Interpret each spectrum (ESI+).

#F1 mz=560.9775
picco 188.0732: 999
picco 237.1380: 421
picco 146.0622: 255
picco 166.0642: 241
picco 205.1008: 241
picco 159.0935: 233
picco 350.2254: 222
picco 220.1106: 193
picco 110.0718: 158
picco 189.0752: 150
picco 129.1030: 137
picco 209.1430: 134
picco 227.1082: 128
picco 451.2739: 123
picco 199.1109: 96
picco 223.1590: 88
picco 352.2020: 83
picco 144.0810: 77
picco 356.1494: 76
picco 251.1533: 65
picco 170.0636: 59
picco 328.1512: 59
Fragments with one fitting formula: 144.0810 C10H10N+. Elutes at 4.5 min.

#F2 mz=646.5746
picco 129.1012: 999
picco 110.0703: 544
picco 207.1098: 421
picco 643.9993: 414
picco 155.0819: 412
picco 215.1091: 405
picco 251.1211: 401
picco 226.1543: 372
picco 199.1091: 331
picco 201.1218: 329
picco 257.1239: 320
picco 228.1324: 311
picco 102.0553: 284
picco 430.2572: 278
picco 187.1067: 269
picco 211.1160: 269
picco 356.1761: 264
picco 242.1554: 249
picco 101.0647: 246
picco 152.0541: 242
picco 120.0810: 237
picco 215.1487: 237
Fragments with one fitting formula: 120.0810 C8H10N+, 102.0553 C4H8NO2+. Often a marker: 120.0810 (phenylalanine immonium); isomers are possible. Elutes at 4.6 min.

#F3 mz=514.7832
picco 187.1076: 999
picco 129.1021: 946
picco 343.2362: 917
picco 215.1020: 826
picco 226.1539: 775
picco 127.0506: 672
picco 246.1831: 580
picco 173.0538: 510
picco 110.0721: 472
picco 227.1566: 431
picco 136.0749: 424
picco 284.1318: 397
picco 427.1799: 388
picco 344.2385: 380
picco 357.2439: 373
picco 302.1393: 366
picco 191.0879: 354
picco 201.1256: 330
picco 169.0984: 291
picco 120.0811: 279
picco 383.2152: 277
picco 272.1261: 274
Fragments with one fitting formula: 173.0538 C6H9N2O4+, 120.0811 C8H10N+. Often a marker: 120.0811 (phenylalanine immonium); isomers are possible. Elutes at 4.2 min.

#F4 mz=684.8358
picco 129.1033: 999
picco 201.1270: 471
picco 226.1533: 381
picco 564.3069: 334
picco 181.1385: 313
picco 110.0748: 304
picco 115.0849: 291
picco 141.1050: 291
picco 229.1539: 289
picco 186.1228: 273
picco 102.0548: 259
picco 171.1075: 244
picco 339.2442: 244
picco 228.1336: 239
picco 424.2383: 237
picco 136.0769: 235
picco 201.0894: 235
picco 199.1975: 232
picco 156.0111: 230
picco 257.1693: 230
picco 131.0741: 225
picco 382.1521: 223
Fragments with one fitting formula: 115.0849 C5H11N2O+, 102.0548 C4H8NO2+. Elutes at 4.7 min.

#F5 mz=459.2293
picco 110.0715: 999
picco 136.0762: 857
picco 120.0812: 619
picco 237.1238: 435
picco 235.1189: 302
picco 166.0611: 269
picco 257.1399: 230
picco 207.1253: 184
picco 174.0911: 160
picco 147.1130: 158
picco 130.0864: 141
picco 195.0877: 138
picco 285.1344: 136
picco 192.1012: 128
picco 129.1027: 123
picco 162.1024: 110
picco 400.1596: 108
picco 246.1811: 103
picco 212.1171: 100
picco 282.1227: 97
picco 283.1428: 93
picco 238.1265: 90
Fragments with one fitting formula: 136.0762 C8H10NO+, 120.0812 C8H10N+. Often a marker: 136.0762 (tyrosine immonium), 120.0812 (phenylalanine immonium); isomers are possible. Formula candidates: C25H35N2O4S+ (100% of fragment height). Elutes at 4.1 min.

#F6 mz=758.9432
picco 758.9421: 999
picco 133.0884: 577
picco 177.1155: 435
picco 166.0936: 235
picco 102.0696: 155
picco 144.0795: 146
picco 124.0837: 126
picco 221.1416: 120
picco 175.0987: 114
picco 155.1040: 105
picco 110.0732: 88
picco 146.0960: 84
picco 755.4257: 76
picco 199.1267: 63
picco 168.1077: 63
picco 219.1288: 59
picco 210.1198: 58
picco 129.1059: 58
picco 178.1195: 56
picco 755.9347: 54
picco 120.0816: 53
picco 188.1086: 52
Fragments with one fitting formula: 146.0960 C10H12N+, 120.0816 C8H10N+. Elutes at 5.3 min.

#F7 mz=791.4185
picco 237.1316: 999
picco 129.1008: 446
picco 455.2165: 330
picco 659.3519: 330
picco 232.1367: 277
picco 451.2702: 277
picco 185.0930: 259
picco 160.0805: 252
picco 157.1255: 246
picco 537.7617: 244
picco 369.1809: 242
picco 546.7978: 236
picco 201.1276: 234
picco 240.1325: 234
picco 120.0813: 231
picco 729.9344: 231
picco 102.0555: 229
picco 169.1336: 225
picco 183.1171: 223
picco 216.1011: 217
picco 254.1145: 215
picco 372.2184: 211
Fragments with one fitting formula: 120.0813 C8H10N+, 102.0555 C4H8NO2+. Often a marker: 120.0813 (phenylalanine immonium); isomers are possible. Elutes at 4.9 min.

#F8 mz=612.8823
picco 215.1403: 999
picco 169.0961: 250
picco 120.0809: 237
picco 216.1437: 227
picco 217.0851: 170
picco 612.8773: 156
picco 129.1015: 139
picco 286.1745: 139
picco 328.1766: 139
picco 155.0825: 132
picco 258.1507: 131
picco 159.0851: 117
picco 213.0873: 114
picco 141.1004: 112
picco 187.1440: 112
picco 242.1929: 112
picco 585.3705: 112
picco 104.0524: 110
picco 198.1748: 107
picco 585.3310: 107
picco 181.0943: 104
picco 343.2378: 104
Fragments with one fitting formula: 120.0809 C8H10N+. Often a marker: 120.0809 (phenylalanine immonium); isomers are possible. Elutes at 4.4 min.

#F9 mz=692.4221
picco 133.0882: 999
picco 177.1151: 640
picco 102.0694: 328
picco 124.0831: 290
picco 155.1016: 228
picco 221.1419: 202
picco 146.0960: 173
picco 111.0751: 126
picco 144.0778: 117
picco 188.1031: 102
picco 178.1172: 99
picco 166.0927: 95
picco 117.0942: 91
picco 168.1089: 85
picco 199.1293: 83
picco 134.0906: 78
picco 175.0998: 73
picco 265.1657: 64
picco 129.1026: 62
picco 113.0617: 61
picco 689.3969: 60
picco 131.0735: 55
Fragments with one fitting formula: 146.0960 C10H12N+. Elutes at 5.2 min.

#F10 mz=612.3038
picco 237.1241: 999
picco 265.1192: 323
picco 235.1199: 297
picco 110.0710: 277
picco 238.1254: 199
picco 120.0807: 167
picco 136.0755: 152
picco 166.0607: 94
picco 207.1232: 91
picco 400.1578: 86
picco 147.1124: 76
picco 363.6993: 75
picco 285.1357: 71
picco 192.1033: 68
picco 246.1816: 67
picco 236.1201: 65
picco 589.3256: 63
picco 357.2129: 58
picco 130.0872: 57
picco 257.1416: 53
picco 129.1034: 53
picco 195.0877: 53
Fragments with one fitting formula: 130.0872 C6H12NO2+, 120.0807 C8H10N+. Often a marker: 120.0807 (phenylalanine immonium); isomers are possible. Elutes at 4.1 min.

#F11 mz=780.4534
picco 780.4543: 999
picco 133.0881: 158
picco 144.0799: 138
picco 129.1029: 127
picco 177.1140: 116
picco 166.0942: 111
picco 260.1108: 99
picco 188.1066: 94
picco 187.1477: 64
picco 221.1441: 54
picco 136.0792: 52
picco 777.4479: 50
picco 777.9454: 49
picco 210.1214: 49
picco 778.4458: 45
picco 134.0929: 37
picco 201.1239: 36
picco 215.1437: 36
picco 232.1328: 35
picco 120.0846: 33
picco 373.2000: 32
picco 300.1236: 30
Unknown. Elutes at 5.4 min.

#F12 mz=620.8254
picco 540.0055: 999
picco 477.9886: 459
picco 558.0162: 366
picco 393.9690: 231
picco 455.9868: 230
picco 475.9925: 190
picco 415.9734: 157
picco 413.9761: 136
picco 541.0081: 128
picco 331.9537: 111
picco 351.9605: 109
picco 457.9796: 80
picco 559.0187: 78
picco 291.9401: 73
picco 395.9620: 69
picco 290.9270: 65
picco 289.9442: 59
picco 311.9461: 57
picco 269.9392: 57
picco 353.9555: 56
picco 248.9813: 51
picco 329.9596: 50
Likely inorganic or metal-containing ion. Elutes at 4.1 min.

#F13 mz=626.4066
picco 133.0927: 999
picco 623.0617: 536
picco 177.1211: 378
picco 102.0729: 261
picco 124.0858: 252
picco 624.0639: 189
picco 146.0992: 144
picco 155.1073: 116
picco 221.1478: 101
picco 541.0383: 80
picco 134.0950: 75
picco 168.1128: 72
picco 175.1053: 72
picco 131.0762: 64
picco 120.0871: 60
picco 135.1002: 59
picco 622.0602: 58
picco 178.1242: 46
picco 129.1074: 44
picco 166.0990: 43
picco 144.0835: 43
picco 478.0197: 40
Fragments with one fitting formula: 155.1073 C9H15O2+, 135.1002 C6H15O3+. Elutes at 5.1 min.

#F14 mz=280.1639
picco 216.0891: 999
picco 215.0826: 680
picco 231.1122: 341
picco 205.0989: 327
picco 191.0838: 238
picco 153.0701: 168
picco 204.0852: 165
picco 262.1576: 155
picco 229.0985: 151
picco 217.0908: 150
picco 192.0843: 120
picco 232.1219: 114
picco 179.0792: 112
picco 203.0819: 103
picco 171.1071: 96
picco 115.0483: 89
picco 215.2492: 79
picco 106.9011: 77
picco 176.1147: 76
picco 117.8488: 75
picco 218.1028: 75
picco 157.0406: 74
Best ion formula, uncertain: C14H22N3O3+. Elutes at 4.2 min.

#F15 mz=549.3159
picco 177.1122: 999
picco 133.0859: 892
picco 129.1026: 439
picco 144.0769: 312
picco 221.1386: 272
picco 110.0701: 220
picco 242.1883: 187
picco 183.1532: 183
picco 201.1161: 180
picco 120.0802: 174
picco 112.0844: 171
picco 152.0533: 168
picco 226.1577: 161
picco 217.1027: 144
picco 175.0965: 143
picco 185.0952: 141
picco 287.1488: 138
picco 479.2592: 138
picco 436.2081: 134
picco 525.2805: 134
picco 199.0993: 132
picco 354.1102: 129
Fragments with one fitting formula: 120.0802 C8H10N+. Often a marker: 120.0802 (phenylalanine immonium); isomers are possible. Elutes at 4.9 min.

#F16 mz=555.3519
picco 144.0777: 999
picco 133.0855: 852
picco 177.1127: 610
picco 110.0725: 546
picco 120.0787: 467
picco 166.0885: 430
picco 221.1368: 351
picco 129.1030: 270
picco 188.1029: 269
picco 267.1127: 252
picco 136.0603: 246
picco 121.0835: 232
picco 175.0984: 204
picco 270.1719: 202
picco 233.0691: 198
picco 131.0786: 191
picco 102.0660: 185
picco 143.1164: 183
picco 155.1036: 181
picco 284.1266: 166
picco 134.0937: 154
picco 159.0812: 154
Unassigned. Elutes at 4.9 min.

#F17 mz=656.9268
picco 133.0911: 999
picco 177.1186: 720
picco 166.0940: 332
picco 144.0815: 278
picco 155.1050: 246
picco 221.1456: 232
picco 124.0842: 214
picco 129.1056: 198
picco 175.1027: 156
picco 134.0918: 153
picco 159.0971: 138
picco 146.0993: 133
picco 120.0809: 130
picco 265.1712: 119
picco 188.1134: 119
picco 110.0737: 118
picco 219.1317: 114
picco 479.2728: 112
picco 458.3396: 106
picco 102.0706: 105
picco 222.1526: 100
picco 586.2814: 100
Fragments with one fitting formula: 144.0815 C10H10N+, 120.0809 C8H10N+. Elutes at 5.2 min.

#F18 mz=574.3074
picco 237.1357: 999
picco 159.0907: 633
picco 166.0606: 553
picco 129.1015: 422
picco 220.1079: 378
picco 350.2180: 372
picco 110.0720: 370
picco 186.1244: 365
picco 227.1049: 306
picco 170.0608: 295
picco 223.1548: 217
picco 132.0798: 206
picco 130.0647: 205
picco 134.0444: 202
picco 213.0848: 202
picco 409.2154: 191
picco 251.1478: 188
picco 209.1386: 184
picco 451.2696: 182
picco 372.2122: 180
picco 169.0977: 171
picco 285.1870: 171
Fragments with one fitting formula: 130.0647 C9H8N+. Often a marker: 130.0647 (indole methylene); isomers are possible. Elutes at 4.7 min.

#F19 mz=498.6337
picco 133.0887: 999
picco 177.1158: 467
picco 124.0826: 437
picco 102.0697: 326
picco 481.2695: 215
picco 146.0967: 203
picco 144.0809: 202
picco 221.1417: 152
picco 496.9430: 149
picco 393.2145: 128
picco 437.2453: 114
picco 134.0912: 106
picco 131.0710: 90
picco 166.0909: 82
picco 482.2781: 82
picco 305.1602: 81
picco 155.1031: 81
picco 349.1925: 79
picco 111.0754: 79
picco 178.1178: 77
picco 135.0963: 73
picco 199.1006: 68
Fragments with one fitting formula: 146.0967 C10H12N+, 144.0809 C10H10N+. Elutes at 5.3 min.

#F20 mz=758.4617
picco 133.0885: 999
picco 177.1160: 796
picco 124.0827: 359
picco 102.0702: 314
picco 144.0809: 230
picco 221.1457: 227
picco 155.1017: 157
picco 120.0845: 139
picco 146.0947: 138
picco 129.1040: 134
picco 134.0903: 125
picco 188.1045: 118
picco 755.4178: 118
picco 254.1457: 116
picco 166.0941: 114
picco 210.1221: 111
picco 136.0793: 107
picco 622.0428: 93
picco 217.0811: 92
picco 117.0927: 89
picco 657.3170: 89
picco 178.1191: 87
Fragments with one fitting formula: 144.0809 C10H10N+. Elutes at 5.4 min.

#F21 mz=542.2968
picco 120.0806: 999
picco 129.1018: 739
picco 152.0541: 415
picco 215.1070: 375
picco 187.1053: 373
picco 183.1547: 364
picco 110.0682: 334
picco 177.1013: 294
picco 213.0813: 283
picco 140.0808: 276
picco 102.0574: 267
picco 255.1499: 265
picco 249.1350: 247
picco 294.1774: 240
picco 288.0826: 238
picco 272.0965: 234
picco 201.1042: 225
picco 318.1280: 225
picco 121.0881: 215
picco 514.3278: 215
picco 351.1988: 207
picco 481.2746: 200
Fragments with one fitting formula: 120.0806 C8H10N+. Often a marker: 120.0806 (phenylalanine immonium); isomers are possible. Elutes at 4.3 min.

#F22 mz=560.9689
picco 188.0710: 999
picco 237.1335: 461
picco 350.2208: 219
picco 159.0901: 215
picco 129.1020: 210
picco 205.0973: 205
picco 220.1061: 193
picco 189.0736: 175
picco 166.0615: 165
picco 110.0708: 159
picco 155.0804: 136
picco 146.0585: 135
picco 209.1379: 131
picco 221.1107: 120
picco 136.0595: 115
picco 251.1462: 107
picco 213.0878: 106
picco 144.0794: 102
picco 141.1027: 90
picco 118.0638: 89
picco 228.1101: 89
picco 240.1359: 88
Fragments with one fitting formula: 141.1027 C7H13N2O+. Elutes at 4.5 min.

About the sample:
Organism or sample type: Homo sapiens
MS platform: maXis
Study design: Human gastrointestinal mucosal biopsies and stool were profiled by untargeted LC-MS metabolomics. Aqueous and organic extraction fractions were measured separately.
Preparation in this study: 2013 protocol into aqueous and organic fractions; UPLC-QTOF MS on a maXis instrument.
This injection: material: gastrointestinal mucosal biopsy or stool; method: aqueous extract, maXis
Study: Human dataset
